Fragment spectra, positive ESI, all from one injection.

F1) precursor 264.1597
264.1599 100 precursor
246.1125 8
144.0658 4 C6H10NO3+
218.1175 3 C13H16NO2+
246.1515 2
214.1077 2
196.0970 2 C10H14NO3+
232.1168 2
128.0708 2 C6H10NO2+
86.0602 2 C4H8NO+
126.0551 2 C6H8NO2+
84.0446 1 C4H6NO+
111.0442 1 C6H7O2+
140.0709 1 C7H10NO2+
220.1326 1 C13H18NO2+
204.1017 1 C12H14NO2+
200.1073 1 C13H14NO+
170.0818 1 C8H12NO3+
114.0552 1 C5H8NO2+
98.0602 1 C5H8NO+
228.1032 1
202.1229 1 C13H16NO+
What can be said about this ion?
Tentative composition C15H22NO3+. It comes off at 70 s.

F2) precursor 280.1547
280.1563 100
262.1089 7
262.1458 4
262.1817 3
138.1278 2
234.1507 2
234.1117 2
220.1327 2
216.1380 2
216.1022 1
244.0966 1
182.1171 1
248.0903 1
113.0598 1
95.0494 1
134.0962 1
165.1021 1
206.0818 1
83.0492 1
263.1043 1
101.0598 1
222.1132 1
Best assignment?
The ion is C15H22NO4+. A better scan would help confirm this. It comes off at 75 s.

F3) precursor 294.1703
294.1707 100 precursor
276.1245 4
276.1604 2 C16H22NO3+
277.1185 2
276.0880 2
234.1481 1
248.1276 1 C14H18NO3+
230.1544 1 C15H20NO+
248.1633 1
262.1291 1
111.0441 1 C6H7O2+
230.1181 1 C14H16NO2+
100.1124 1 C6H14N+
85.0287 1 C4H5O2+
101.0598 1 C5H9O2+
87.0442 1 C4H7O2+
100.0754 1 C5H10NO+
99.0443 1 C5H7O2+
113.0598 1 C6H9O2+
248.0918 1
83.0494 1 C5H7O+
110.0602 1 C6H8NO+
Best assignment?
Tentative composition C16H24NO4+. It comes off at 78 s.

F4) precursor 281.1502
281.1513 100 precursor
263.1396 17 C14H19N2O3+
245.1293 14 C14H17N2O2+
263.1042 5
147.0919 4 C9H11N2+
123.0798 2 C8H11O+
127.0392 2 C6H7O3+
264.1221 2
245.0943 2
235.1083 1 C12H15N2O3+
264.0875 1
111.0442 1 C6H7O2+
83.0494 1 C5H7O+
235.1456 1
165.1023 1 C9H13N2O+
161.0964 1 C11H13O+
139.0395 1 C7H7O3+
87.0442 1 C4H7O2+
203.1050 1
95.0491 1 C6H7O+
122.0716 1
193.0988 1
Best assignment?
Tentative composition C14H21N2O4+. It comes off at 72 s.

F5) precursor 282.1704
282.1705 100 precursor
264.1240 4
264.1600 3 C15H22NO3+
222.1488 2 C13H20NO2+
264.0871 2
246.1106 2
265.1176 2
100.0757 1 C5H10NO+
236.1281 1 C13H18NO3+
215.0547 1
208.1329 1 C12H18NO2+
169.0496 1 C8H9O4+
197.0444 1
220.1339 1 C13H18NO2+
236.0906 1
265.1450 1
236.1642 1 C14H22NO2+
178.0859 1 C10H12NO2+
218.1170 1 C13H16NO2+
246.1323 1
93.0700 1 C7H9+
218.0820 1
What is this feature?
The ion is C15H24NO4+. A better scan would help confirm this. It comes off at 82 s.

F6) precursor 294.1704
294.1710 100 precursor
276.1250 4
276.1606 3 C16H22NO3+
276.0883 2
277.1187 2
234.1485 1 C14H20NO2+
248.1654 1 C15H22NO2+
262.1298 1
113.0600 1 C6H9O2+
111.0441 1 C6H7O2+
248.1264 1
138.0549 1 C7H8NO2+
83.0492 1 C5H7O+
85.0285 1 C4H5O2+
95.0494 1 C6H7O+
258.1128 1
87.0444 1 C4H7O2+
232.1329 1 C14H18NO2+
124.0756 1 C7H10NO+
230.1180 1 C14H16NO2+
110.0603 1 C6H8NO+
230.1546 1 C15H20NO+
Annotation?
Tentative composition C16H24NO4+. It comes off at 71 s.

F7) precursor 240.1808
195.1230 100 C8H19O5+
89.0599 96 C4H9O2+
133.0860 42
90.0631 30
99.0442 16 C5H7O2+
134.0892 15
222.1115 15
222.1479 12
204.1020 8
222.0763 8
111.0442 8 C6H7O2+
173.0811 8
159.0655 8
127.0393 7
81.0337 7 C5H5O+
141.0547 7
151.0970 7 C6H15O4+
177.1126 6 C8H17O4+
97.0284 6 C5H5O2+
87.0443 6 C4H7O2+
113.0599 6 C6H9O2+
107.0702 5 C4H11O3+
Annotation?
C10H26NO5+; most likely C10H22O5 as [M+NH4]+. No structure assigned. It comes off at 77 s.
Possible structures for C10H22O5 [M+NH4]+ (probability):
3,6,9,12-Tetraoxatetradecan-1-ol, CCOCCOCCOCCOCCO (43%)
none of these (57%)

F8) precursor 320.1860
320.1863 100 precursor
302.1414 3
230.1538 3 C15H20NO+
288.1075 3
206.0498 2
126.0549 2 C6H8NO2+
84.0446 2 C4H6NO+
111.0442 2 C6H7O2+
302.1767 2
138.0552 2 C7H8NO2+
285.0962 2
126.0917 2 C7H12NO+
267.0864 2
302.0698 2
85.0284 2 C4H5O2+
141.0550 2 C7H9O3+
303.1038 1
258.1486 1 C16H20NO2+
239.0917 1
95.0494 1 C6H7O+
246.1497 1 C15H20NO2+
83.0493 1 C5H7O+
Which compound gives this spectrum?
Tentative composition C18H26NO4+. Another ion of the same compound would help confirm this. It comes off at 79 s.

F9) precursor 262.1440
262.1446 100 precursor
244.1350 4
212.0920 3
244.0957 3
126.0552 3 C6H8NO2+
218.0449 2
244.0247 2
138.0552 2 C7H8NO2+
216.1022 2 C13H14NO2+
84.0446 2 C4H6NO+
168.0657 1 C8H10NO3+
218.1172 1 C13H16NO2+
98.0602 1 C5H8NO+
190.0501 1 C10H8NO3+
172.0397 1
110.0604 1 C6H8NO+
194.0809 1 C10H12NO3+
152.0710 1 C8H10NO2+
170.0812 1 C8H12NO3+
202.1073 1
216.1381 1 C14H18NO+
184.0971 1 C9H14NO3+
Identity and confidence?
C15H20NO3+; most likely C15H19NO3 as [M+H]+. No structure assigned. It comes off at 73 s.

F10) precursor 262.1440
262.1449 100 precursor
244.1348 4
244.0956 3
212.0920 3
126.0551 2 C6H8NO2+
216.1022 2 C13H14NO2+
218.0440 1
216.1383 1 C14H18NO+
218.1164 1
113.0349 1
227.0908 1
98.0603 1 C5H8NO+
167.0708 1 C9H11O3+
202.1074 1
128.0707 1 C6H10NO2+
184.0973 1 C9H14NO3+
110.0604 1 C6H8NO+
152.0709 1 C8H10NO2+
244.0236 1
194.0806 1 C10H12NO3+
111.0440 1 C6H7O2+
138.0549 1 C7H8NO2+
What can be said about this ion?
Tentative composition C15H20NO3+. It comes off at 79 s.

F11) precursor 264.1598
264.1607 100 precursor
246.1125 8
144.0656 3 C6H10NO3+
218.1181 3 C13H16NO2+
246.1509 2
220.1325 1 C13H18NO2+
232.1189 1
126.0552 1 C6H8NO2+
202.1230 1 C13H16NO+
84.0445 1 C4H6NO+
128.0707 1 C6H10NO2+
190.1223 1 C12H16NO+
200.1071 1 C13H14NO+
110.0600 1 C6H8NO+
204.1022 1 C12H14NO2+
86.0600 1 C4H8NO+
204.1380 1 C13H18NO+
170.0818 1 C8H12NO3+
111.0440 1 C6H7O2+
142.0864 1 C7H12NO2+
160.1122 1 C11H14N+
190.0872 1 C11H12NO2+
Identity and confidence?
The ion is C15H22NO3+. It comes off at 82 s.

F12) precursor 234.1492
234.1491 100 precursor
216.1030 5
199.0968 4
181.0862 3
188.1068 3 C12H14NO+
217.1079 2
216.1398 2
125.0598 2 C7H9O2+
128.0707 2 C6H10NO2+
142.0867 2 C7H12NO2+
202.1073 2
184.0971 2
110.0603 2 C6H8NO+
166.0865 2 C9H12NO2+
111.0445 2 C6H7O2+
170.0810 2
113.0599 1 C6H9O2+
152.0707 1 C8H10NO2+
155.0708 1
99.0444 1 C5H7O2+
124.0761 1 C7H10NO+
98.0602 1 C5H8NO+
What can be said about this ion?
Tentative composition C14H20NO2+. It comes off at 78 s.

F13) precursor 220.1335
220.1335 100 precursor
126.0551 18 C6H8NO2+
84.0446 11 C4H6NO+
128.0707 9 C6H10NO2+
170.0814 8
188.0919 5
111.0442 4 C6H7O2+
202.1255 4
110.0602 3 C6H8NO+
152.0708 2 C8H10NO2+
83.0493 2 C5H7O+
86.0602 2 C4H8NO+
202.0891 2
174.1271 1 C12H16N+
142.0862 1 C7H12NO2+
114.0552 1 C5H8NO2+
146.0817 1
174.0906 1 C11H12NO+
98.0602 1 C5H8NO+
202.1078 1
82.0654 1 C5H8N+
100.0755 1 C5H10NO+
Identity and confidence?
C13H18NO2+; most likely C13H17NO2 as [M+H]+. No structure assigned. It comes off at 77 s.

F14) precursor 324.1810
324.1810 100 precursor
138.1278 5 C9H16N+
307.1286 3
306.1388 3
306.1007 2
85.0285 2 C4H5O2+
111.0442 2 C6H7O2+
306.1713 2 C17H24NO4+
278.0999 1
99.0441 1 C5H7O2+
87.0442 1 C4H7O2+
278.1430 1
127.0391 1 C6H7O3+
97.0286 1 C5H5O2+
100.0757 1 C5H10NO+
95.0492 1 C6H7O+
264.1237 1 C14H18NO4+
130.0865 1 C6H12NO2+
279.1342 1
307.0934 1
84.0447 1 C4H6NO+
83.0493 1 C5H7O+
Identity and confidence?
Tentative composition C17H26NO5+. A better scan would help confirm this. It comes off at 74 s.

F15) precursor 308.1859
308.1861 100 precursor
291.1337 4
290.1413 3
290.1056 2
290.1762 2 C17H24NO3+
85.0285 2 C4H5O2+
99.0441 2 C5H7O2+
100.0759 1 C5H10NO+
262.1059 1
138.0548 1 C7H8NO2+
111.0443 1 C6H7O2+
83.0495 1 C5H7O+
262.1423 1
248.1290 1 C14H18NO3+
113.0599 1 C6H9O2+
272.1289 1
126.0552 1 C6H8NO2+
87.0443 1 C4H7O2+
255.0870 1
95.0494 1 C6H7O+
291.0981 1
262.1808 1 C16H24NO2+
Best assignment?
Tentative composition C17H26NO4+. It comes off at 82 s.

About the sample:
Source given for the study: environmental samples
Instrument: Q Exactive
Study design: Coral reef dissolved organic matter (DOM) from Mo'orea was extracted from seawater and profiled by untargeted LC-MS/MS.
Material: seawater DOM (PPL extract)
Setting: coral reef, Mo'orea
Method: Q Exactive LC-MS/MS, PPL extract
Project: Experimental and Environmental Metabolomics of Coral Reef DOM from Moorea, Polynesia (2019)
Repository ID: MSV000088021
